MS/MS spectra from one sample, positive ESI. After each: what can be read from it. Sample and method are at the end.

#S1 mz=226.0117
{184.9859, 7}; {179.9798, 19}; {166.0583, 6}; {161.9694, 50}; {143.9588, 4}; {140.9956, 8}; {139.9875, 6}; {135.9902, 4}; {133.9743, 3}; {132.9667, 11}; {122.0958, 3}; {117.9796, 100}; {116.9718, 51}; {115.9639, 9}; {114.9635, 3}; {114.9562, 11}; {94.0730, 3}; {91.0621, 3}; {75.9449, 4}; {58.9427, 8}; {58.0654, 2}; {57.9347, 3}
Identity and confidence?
Reads as inorganic or metal-containing ion. Retention time: 4.8 min.

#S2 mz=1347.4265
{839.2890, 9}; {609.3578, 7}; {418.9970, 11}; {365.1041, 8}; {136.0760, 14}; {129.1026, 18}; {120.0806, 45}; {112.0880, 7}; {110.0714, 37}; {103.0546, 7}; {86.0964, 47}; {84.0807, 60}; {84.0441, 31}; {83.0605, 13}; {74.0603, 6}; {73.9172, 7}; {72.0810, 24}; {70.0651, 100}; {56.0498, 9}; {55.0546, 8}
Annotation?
Small ions: 136.0760 C8H10NO+, 129.1026 C6H13N2O+, 120.0806 C8H10N+, 110.0714 C5H8N3+, 103.0546 C8H7+, 86.0964 C5H12N+, 84.0807 C5H10N+, 84.0441 C4H6NO+, 83.0605 C4H7N2+, 74.0603 C3H8NO+, 72.0810 C4H10N+, 70.0651 C4H8N+, 56.0498 C3H6N+, 55.0546 C4H7+. No confident formula. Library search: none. Retention time: 4.8 min.

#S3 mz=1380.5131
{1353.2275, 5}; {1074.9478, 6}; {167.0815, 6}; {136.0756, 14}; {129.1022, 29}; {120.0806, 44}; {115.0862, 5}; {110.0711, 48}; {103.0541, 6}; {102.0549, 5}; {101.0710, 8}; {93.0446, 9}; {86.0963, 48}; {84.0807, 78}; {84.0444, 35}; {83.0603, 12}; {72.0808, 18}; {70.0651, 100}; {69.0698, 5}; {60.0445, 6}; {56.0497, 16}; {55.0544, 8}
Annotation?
Small ions: 167.0815 C8H11N2O2+, 136.0756 C8H10NO+, 129.1022 C6H13N2O+, 120.0806 C8H10N+, 110.0711 C5H8N3+, 103.0541 C8H7+, 102.0549 C4H8NO2+, 101.0710 C4H9N2O+, 93.0446 C5H5N2+, 86.0963 C5H12N+, 84.0807 C5H10N+, 84.0444 C4H6NO+, 83.0603 C4H7N2+, 72.0808 C4H10N+, 70.0651 C4H8N+, 69.0698 C5H9+, 60.0445 C2H6NO+, 56.0497 C3H6N+, 55.0544 C4H7+. No confident formula. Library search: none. Retention time: 4.8 min.

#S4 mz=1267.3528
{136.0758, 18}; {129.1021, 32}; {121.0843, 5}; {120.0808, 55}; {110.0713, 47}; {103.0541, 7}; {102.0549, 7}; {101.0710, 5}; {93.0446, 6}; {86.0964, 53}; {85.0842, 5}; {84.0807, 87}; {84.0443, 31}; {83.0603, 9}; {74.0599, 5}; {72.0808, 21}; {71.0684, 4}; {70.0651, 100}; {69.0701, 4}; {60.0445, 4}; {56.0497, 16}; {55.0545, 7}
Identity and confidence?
Small ions: 136.0758 C8H10NO+, 129.1021 C6H13N2O+, 120.0808 C8H10N+, 110.0713 C5H8N3+, 103.0541 C8H7+, 102.0549 C4H8NO2+, 101.0710 C4H9N2O+, 93.0446 C5H5N2+, 86.0964 C5H12N+, 84.0807 C5H10N+, 84.0443 C4H6NO+, 83.0603 C4H7N2+, 74.0599 C3H8NO+, 72.0808 C4H10N+, 70.0651 C4H8N+, 56.0497 C3H6N+, 55.0545 C4H7+. No confident formula. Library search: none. Retention time: 4.9 min.

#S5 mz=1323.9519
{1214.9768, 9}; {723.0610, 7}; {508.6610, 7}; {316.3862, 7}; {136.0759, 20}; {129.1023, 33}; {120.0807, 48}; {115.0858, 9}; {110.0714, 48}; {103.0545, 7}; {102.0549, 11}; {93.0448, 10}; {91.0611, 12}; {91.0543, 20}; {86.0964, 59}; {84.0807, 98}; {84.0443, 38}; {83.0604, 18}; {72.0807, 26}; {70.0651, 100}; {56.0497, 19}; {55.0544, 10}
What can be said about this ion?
Small ions: 136.0759 C8H10NO+, 129.1023 C6H13N2O+, 120.0807 C8H10N+, 110.0714 C5H8N3+, 103.0545 C8H7+, 102.0549 C4H8NO2+, 93.0448 C5H5N2+, 91.0543 C7H7+, 86.0964 C5H12N+, 84.0807 C5H10N+, 84.0443 C4H6NO+, 83.0604 C4H7N2+, 72.0807 C4H10N+, 70.0651 C4H8N+, 56.0497 C3H6N+, 55.0544 C4H7+. No confident formula. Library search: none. Retention time: 4.9 min.

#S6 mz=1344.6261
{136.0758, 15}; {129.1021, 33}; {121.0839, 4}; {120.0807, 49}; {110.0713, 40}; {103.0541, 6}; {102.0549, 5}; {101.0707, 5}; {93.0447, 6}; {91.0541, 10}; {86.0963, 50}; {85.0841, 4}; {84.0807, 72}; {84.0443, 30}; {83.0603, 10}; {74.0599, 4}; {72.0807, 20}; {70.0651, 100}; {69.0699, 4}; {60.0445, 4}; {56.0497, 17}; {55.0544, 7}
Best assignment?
Small ions: 136.0758 C8H10NO+, 129.1021 C6H13N2O+, 120.0807 C8H10N+, 110.0713 C5H8N3+, 103.0541 C8H7+, 102.0549 C4H8NO2+, 101.0707 C4H9N2O+, 93.0447 C5H5N2+, 91.0541 C7H7+, 86.0963 C5H12N+, 84.0807 C5H10N+, 84.0443 C4H6NO+, 83.0603 C4H7N2+, 72.0807 C4H10N+, 70.0651 C4H8N+, 56.0497 C3H6N+, 55.0544 C4H7+. No confident formula. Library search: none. Retention time: 4.9 min.

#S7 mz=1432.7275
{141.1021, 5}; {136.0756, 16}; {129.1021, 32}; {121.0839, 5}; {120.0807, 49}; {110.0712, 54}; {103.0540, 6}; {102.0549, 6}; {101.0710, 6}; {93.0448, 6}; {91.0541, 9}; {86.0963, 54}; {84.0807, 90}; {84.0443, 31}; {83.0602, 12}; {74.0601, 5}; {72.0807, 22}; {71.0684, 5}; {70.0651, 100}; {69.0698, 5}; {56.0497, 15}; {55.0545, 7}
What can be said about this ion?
Small ions: 141.1021 C7H13N2O+, 136.0756 C8H10NO+, 129.1021 C6H13N2O+, 120.0807 C8H10N+, 110.0712 C5H8N3+, 103.0540 C8H7+, 102.0549 C4H8NO2+, 101.0710 C4H9N2O+, 93.0448 C5H5N2+, 91.0541 C7H7+, 86.0963 C5H12N+, 84.0807 C5H10N+, 84.0443 C4H6NO+, 83.0602 C4H7N2+, 72.0807 C4H10N+, 70.0651 C4H8N+, 69.0698 C5H9+, 56.0497 C3H6N+, 55.0545 C4H7+. No confident formula. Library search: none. Retention time: 4.9 min.

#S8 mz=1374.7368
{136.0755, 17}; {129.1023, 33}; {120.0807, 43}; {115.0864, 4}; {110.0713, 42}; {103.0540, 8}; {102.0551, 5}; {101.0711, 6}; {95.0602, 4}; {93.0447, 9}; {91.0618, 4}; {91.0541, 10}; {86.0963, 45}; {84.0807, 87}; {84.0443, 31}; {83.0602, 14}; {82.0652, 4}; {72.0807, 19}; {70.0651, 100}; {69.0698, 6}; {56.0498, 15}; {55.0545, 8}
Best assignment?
Small ions: 136.0755 C8H10NO+, 129.1023 C6H13N2O+, 120.0807 C8H10N+, 110.0713 C5H8N3+, 103.0540 C8H7+, 102.0551 C4H8NO2+, 101.0711 C4H9N2O+, 93.0447 C5H5N2+, 91.0541 C7H7+, 86.0963 C5H12N+, 84.0807 C5H10N+, 84.0443 C4H6NO+, 83.0602 C4H7N2+, 72.0807 C4H10N+, 70.0651 C4H8N+, 69.0698 C5H9+, 56.0498 C3H6N+, 55.0545 C4H7+. No confident formula. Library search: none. Retention time: 4.9 min.

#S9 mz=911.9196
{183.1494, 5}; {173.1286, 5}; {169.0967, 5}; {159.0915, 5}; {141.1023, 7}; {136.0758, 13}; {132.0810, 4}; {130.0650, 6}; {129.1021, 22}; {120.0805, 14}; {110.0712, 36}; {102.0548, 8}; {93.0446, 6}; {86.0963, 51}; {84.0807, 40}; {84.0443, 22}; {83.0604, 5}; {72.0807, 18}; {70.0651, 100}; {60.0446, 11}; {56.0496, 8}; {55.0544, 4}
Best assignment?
Small ions: 169.0967 C8H13N2O2+, 159.0915 C10H11N2+, 141.1023 C7H13N2O+, 136.0758 C8H10NO+, 130.0650 C9H8N+, 129.1021 C6H13N2O+, 120.0805 C8H10N+, 110.0712 C5H8N3+, 102.0548 C4H8NO2+, 93.0446 C5H5N2+, 86.0963 C5H12N+, 84.0807 C5H10N+, 84.0443 C4H6NO+, 83.0604 C4H7N2+, 72.0807 C4H10N+, 70.0651 C4H8N+, 60.0446 C2H6NO+, 56.0496 C3H6N+. No confident formula. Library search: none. Retention time: 4.9 min.

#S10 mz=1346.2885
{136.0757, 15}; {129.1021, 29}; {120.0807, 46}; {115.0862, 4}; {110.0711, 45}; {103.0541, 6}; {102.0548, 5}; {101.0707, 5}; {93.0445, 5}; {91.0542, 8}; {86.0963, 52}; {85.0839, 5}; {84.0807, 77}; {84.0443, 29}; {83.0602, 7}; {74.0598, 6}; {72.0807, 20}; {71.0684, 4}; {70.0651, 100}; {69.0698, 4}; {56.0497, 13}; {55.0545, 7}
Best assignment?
Small ions: 136.0757 C8H10NO+, 129.1021 C6H13N2O+, 120.0807 C8H10N+, 110.0711 C5H8N3+, 103.0541 C8H7+, 102.0548 C4H8NO2+, 101.0707 C4H9N2O+, 91.0542 C7H7+, 86.0963 C5H12N+, 84.0807 C5H10N+, 84.0443 C4H6NO+, 83.0602 C4H7N2+, 74.0598 C3H8NO+, 72.0807 C4H10N+, 70.0651 C4H8N+, 56.0497 C3H6N+, 55.0545 C4H7+. No confident formula. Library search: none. Retention time: 4.9 min.

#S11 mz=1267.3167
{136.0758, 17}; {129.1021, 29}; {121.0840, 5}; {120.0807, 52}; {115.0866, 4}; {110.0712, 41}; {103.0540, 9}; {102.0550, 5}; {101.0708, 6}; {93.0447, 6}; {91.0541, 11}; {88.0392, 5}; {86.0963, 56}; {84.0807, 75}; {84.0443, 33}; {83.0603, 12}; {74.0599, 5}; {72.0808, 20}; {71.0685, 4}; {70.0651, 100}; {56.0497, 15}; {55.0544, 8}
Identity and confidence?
Small ions: 136.0758 C8H10NO+, 129.1021 C6H13N2O+, 120.0807 C8H10N+, 110.0712 C5H8N3+, 103.0540 C8H7+, 102.0550 C4H8NO2+, 101.0708 C4H9N2O+, 93.0447 C5H5N2+, 91.0541 C7H7+, 86.0963 C5H12N+, 84.0807 C5H10N+, 84.0443 C4H6NO+, 83.0603 C4H7N2+, 72.0808 C4H10N+, 70.0651 C4H8N+, 56.0497 C3H6N+, 55.0544 C4H7+. No confident formula. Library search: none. Retention time: 4.9 min.

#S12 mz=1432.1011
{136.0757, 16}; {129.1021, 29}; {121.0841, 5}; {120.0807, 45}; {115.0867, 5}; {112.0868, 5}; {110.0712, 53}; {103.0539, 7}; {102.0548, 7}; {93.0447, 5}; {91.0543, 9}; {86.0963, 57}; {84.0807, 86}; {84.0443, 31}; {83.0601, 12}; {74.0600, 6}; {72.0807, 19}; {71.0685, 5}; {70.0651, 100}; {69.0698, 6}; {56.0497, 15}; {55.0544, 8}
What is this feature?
Small ions: 136.0757 C8H10NO+, 129.1021 C6H13N2O+, 120.0807 C8H10N+, 115.0867 C5H11N2O+, 110.0712 C5H8N3+, 103.0539 C8H7+, 102.0548 C4H8NO2+, 93.0447 C5H5N2+, 91.0543 C7H7+, 86.0963 C5H12N+, 84.0807 C5H10N+, 84.0443 C4H6NO+, 83.0601 C4H7N2+, 74.0600 C3H8NO+, 72.0807 C4H10N+, 70.0651 C4H8N+, 69.0698 C5H9+, 56.0497 C3H6N+, 55.0544 C4H7+. No confident formula. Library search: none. Retention time: 4.9 min.

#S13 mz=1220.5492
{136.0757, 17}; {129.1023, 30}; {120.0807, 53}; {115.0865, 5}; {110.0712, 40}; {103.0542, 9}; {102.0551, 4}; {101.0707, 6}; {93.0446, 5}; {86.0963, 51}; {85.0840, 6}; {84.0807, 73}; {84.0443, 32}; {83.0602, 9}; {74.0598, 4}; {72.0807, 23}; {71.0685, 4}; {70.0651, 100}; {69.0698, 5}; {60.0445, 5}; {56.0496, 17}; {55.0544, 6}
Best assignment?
Small ions: 136.0757 C8H10NO+, 129.1023 C6H13N2O+, 120.0807 C8H10N+, 110.0712 C5H8N3+, 103.0542 C8H7+, 101.0707 C4H9N2O+, 86.0963 C5H12N+, 84.0807 C5H10N+, 84.0443 C4H6NO+, 83.0602 C4H7N2+, 72.0807 C4H10N+, 70.0651 C4H8N+, 60.0445 C2H6NO+, 56.0496 C3H6N+, 55.0544 C4H7+. No confident formula. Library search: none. Retention time: 4.9 min.

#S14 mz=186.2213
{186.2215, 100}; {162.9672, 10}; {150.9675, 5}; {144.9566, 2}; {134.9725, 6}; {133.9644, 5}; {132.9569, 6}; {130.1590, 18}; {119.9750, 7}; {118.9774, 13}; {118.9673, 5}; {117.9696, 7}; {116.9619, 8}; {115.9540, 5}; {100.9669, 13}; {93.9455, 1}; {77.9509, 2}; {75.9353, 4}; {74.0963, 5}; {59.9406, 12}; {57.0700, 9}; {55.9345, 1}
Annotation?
Composition C12H28N+; not identified further. Retention time: 4.9 min.

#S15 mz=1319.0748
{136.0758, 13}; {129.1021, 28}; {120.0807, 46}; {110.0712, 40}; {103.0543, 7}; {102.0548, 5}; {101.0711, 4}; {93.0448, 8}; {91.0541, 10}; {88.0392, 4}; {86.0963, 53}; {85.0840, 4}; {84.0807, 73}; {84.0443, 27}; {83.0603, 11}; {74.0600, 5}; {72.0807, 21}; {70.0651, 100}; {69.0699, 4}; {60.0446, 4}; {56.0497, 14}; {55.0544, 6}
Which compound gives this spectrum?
Small ions: 136.0758 C8H10NO+, 129.1021 C6H13N2O+, 120.0807 C8H10N+, 110.0712 C5H8N3+, 103.0543 C8H7+, 102.0548 C4H8NO2+, 93.0448 C5H5N2+, 91.0541 C7H7+, 86.0963 C5H12N+, 84.0807 C5H10N+, 84.0443 C4H6NO+, 83.0603 C4H7N2+, 72.0807 C4H10N+, 70.0651 C4H8N+, 56.0497 C3H6N+, 55.0544 C4H7+. No confident formula. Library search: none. Retention time: 4.9 min.

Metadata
Species: Mus musculus
Acquired on: Q Exactive
Sample metadata: genotype: wild type; material: cecum; extract: 70% methanol
Dataset: BAAT knockout mouse metabolome
Keywords: Mouse, bile acid, BAAT
